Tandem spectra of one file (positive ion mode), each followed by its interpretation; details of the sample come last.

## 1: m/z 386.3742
341.3167=4768 <C20H41N2O2+ (C2H7N lost)>
313.3216=10000 <C19H41N2O+ (C3H7NO lost)>
212.1648=8394 <C12H22NO2+>
207.1018=627
177.1276=368
172.1698=2429 <C10H22NO+>
170.1541=1904 <C10H20NO+>
142.1591=2183 <C9H20N+>
109.1014=358
95.0856=381
81.0701=326
Call: Best ion formula, uncertain: C22H48N3O2+. Confidence 0.85. Retention 10.5 min.

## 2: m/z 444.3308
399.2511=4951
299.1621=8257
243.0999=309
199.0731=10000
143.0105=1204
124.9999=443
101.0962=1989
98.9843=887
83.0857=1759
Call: C24H46NO6+; most likely C24H42O6 as [M+NH4]+. No structure assigned. Some main peaks are unassigned, so the spectrum may be mixed. Retention 10.3 min.

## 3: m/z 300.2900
300.2913=10000 <precursor>
283.1969=123
282.2442=339
265.2168=149
265.1822=160
147.1173=104 <C11H15+>
130.1592=224 <C8H20N+>
109.1013=120 <C8H13+>
107.0856=122 <C8H11+>
104.0707=1849 <C4H10NO2+>
103.0392=173
95.0854=122 <C7H11+>
89.0598=96
85.1014=115 <C6H13+>
Call: Best ion formula, uncertain: C18H38NO2+. Confidence 0.84. Retention 9.7 min.

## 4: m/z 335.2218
303.2298=1726
303.1947=2330
247.1693=3511 <C16H23O2+ (C4H8O2 lost)>
219.1384=10000 <C14H19O2+>
217.1227=992 <C14H17O2+>
151.0753=1049 <C9H11O2+>
137.0961=889 <C9H13O+>
135.0799=753 <C9H11O+>
123.0813=645 <C8H11O+>
121.1012=1268 <C9H13+>
109.1013=1459 <C8H13+>
95.0858=1044 <C7H11+>
91.8894=658
81.0704=797 <C6H9+>
Call: C20H31O4+; most likely C20H30O4 as [M+H]+. No structure assigned. Confidence 0.74. Retention 10.8 min.
Ranked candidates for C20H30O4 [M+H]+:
COC(=O)C1(C)CCCC2(C)C(CCC3=CCOC3=O)CCCC12 (0.30)
14-deoxyandrographolide, C=C1CCC2C(C)(CO)C(O)CCC2(C)C1CCC1=CCOC1=O (0.09)
CC1(C(=O)O)CCCC2(C)C3CCC4CC3(CCC12)CC4C(=O)O (0.04)
not listed (0.57)

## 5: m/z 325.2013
325.2005=362 <precursor>
293.1741=670 <C17H25O4+ (CH4O lost)>
269.1378=1698 <C14H21O5+ (C4H8 lost)>
237.1117=8467 <C13H17O4+ (C5H12O lost)>
209.1169=10000 <C12H17O3+>
191.1063=574 <C12H15O2+>
181.0492=558 <C9H9O4+>
153.0544=878 <C8H9O3+>
115.0387=320
111.0438=560 <C6H7O2+>
Call: C18H29O5+; most likely C18H28O5 as [M+H]+. No structure assigned. Confidence 0.84. Retention 10.0 min.

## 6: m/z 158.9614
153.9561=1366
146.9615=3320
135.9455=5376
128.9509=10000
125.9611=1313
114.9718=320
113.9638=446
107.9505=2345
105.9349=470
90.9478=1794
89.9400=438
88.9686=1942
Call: Likely inorganic or metal-containing ion. Confidence 0.80. Retention 13.7 min.

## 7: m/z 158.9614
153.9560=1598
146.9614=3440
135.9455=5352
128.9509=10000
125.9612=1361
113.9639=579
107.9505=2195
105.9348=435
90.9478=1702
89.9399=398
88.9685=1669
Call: Likely inorganic or metal-containing ion. Confidence 0.80. Retention 13.3 min.

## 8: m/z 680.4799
663.4540=2512 <C42H64O4P+ (NH3 lost)>
607.3914=3933 <C38H56O4P+ (C4H11N lost)>
551.3292=4263 <C34H48O4P+>
495.2664=10000 <C30H40O4P+>
439.2036=6636 <C26H32O4P+>
383.1412=3899 <C22H24O4P+>
327.0784=1484 <C18H16O4P+>
Call: Likely Tris(2,4-di-tert-butylphenyl)phosphate, CC(C)(C)c1ccc(OP(=O)(Oc2ccc(C(C)(C)C)cc2C(C)(C)C)Oc2ccc(C(C)(C)C)cc2C(C)(C)C)c(C(C)(C)C)c1 (C42H63O4P, [M+NH4]+). Likely class: Organic phosphoric acids and derivatives. Confidence 0.84. Retention 13.0 min.
Ranked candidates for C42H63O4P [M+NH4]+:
Tris(2,4-di-tert-butylphenyl)phosphate, CC(C)(C)c1ccc(OP(=O)(Oc2ccc(C(C)(C)C)cc2C(C)(C)C)Oc2ccc(C(C)(C)C)cc2C(C)(C)C)c(C(C)(C)C)c1 (0.84)
not listed (0.16)

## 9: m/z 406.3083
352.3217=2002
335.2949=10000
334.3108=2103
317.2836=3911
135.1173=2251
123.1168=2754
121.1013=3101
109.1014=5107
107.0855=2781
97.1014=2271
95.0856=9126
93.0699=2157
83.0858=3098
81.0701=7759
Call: Small ions: 135.1173 C10H15+, 123.1168 C9H15+, 121.1013 C9H13+, 109.1014 C8H13+, 107.0855 C8H11+, 97.1014 C7H13+, 95.0856 C7H11+, 93.0699 C7H9+, 83.0858 C6H11+, 81.0701 C6H9+. Ranked ion formulas (unconfirmed): C21H45NO4P+ (score 0.42, explains 88%). Retention 10.5 min.

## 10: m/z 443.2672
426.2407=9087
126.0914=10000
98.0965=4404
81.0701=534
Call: Precursor loses NH3 to 426.2407. Ranked ion formulas (unconfirmed): C27H36N2NaO2+ (score 0.59, explains 100%); C23H40ClN2O4+ (score 0.15, explains 100%). Top candidate: [M+Na]+ of C27H36N2O2. If C27H36N2NaO2+: fragment formulas: 426.2407 C27H33NNaO2+, 126.0914 C7H12NO+, 98.0965 C6H12N+, 81.0701 C6H9+. Retention 10.6 min.

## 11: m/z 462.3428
462.3430=10000 <precursor>
132.1020=1873 <C6H14NO2+>
104.1071=9653 <C5H14NO+>
86.0966=335
Call: [M+H]+ of C24H47NO7; a weak lead is LDGCC 14:0, CCCCCCCCCCCCCC(=O)OCC(O)COC(OCC[N+](C)(C)C)C(=O)[O-] or something close to it. Confidence 0.63. Retention 9.6 min.
Ranked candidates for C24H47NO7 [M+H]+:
LDGCC 14:0, CCCCCCCCCCCCCC(=O)OCC(O)COC(OCC[N+](C)(C)C)C(=O)[O-] (0.63)
not listed (0.37)

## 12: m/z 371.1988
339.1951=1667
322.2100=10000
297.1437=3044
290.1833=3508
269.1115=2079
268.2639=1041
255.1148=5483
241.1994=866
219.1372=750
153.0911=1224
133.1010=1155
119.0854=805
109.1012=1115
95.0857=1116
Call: Small ions: 153.0911 C9H13O2+, 133.1010 C10H13+, 119.0854 C9H11+, 109.1012 C8H13+, 95.0857 C7H11+. Retention 10.7 min.

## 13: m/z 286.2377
286.2401=578 <precursor>
174.1127=1544 <C8H16NO3+>
156.1022=10000 <C8H14NO2+>
128.1071=4736 <C7H14NO+>
Call: C16H32NO3+; most likely C16H31NO3 as [M+H]+. No structure assigned. Confidence 0.71. Retention 10.0 min.

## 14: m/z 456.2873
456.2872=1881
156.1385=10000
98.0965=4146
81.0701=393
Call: Small ions: 156.1385 C9H18NO+, 98.0965 C6H12N+. Ranked ion formulas (unconfirmed): C24H43NO5P+ (score 0.28, explains 81%). Retention 10.9 min.

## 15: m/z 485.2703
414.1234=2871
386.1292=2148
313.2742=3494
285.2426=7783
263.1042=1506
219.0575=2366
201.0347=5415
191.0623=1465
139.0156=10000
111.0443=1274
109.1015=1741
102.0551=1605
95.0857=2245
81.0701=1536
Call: Small ions: 111.0443 C6H7O2+, 109.1015 C8H13+, 102.0551 C4H8NO2+, 95.0857 C7H11+, 81.0701 C6H9+. Retention 9.4 min.

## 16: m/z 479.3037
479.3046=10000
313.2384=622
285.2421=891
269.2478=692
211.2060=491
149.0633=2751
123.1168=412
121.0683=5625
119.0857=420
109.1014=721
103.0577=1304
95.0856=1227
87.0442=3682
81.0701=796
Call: Ranked ion formulas (unconfirmed): C24H47O7S+ (score 0.81, explains 100%). Top candidate: [M+H]+ of C24H46O7S. If C24H47O7S+: fragment formulas: 313.2384 C18H33O4+, 285.2421 C17H33O3+, 269.2478 C17H33O2+, 211.2060 C14H27O+, 149.0633 C6H13O2S+, 123.1168 C9H15+, 121.0683 C5H13OS+, 119.0857 C9H11+, 109.1014 C8H13+, 103.0577 C5H11S+, 95.0856 C7H11+, 87.0442 C4H7O2+, 81.0701 C6H9+. Retention 9.6 min.

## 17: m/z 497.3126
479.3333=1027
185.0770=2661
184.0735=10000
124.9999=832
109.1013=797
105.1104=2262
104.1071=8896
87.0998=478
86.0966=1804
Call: Small ions: 109.1013 C8H13+, 104.1071 C5H14NO+, 86.0966 C5H12N+. Retention 10.0 min.

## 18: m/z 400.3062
383.2794=994 <C22H39O5+ (NH3 lost)>
277.2163=410
271.1542=10000 <C14H23O5+ (*c1ccc(OCCOCCOCCOCCO)cc1)>
233.1901=504
212.1647=803 <C12H22NO2+>
209.1173=923 <C12H17O3+>
183.1017=340
177.1125=451
165.0912=3618 <C10H13O2+>
147.0806=514 <C10H11O+>
133.0860=1935
121.0649=5410 <C8H9O+>
93.0700=665 <C7H9+>
89.0598=3550
Call: Likely Triton X-45(n=4), CC(C)(C)CC(C)(C)c1ccc(OCCOCCOCCOCCO)cc1 (C22H38O5, [M+NH4]+). Likely class: Benzene and substituted derivatives. Confidence 0.79. Retention 10.3 min.
Ranked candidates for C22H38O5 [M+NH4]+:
Triton X-45(n=4), CC(C)(C)CC(C)(C)c1ccc(OCCOCCOCCOCCO)cc1 (0.79)
not listed (0.21)

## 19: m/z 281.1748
267.1594=3037 <C15H23O4+ (CH2 lost)>
249.1489=3828 <C15H21O3+ (CH4O lost)>
221.1539=963 <C14H21O2+ (C2H4O2 lost)>
213.1278=946 <C15H17O+ (CH8O3 lost)>
203.1432=1364 <C14H19O+ (C2H6O3 lost)>
185.1325=999 <C14H17+ (C2H8O4 lost)>
179.1069=3508 <C11H15O2+>
175.1483=1068 <C13H19+>
137.0961=1355 <C9H13O+>
137.0599=10000 <C8H9O2+>
111.0442=1103 <C6H7O2+>
107.0857=1449 <C8H11+>
95.0856=1100 <C7H11+>
81.0702=1002 <C6H9+>
Call: C16H25O4+; most likely C16H24O4 as [M+H]+. No structure assigned. Confidence 0.85. Retention 10.0 min.

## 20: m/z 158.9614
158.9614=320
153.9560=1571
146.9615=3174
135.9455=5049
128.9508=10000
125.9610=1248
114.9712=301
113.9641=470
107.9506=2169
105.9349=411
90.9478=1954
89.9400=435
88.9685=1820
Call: Likely inorganic or metal-containing ion. Confidence 0.80. Retention 13.4 min.

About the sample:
Source given for the study: Ocean Environmental Samples
Instrument: Q Exactive
Method: Q Exactive LC-MS
Title: 220420 PlumesBlooms EnvMetabOrbi
Keywords: Ocean
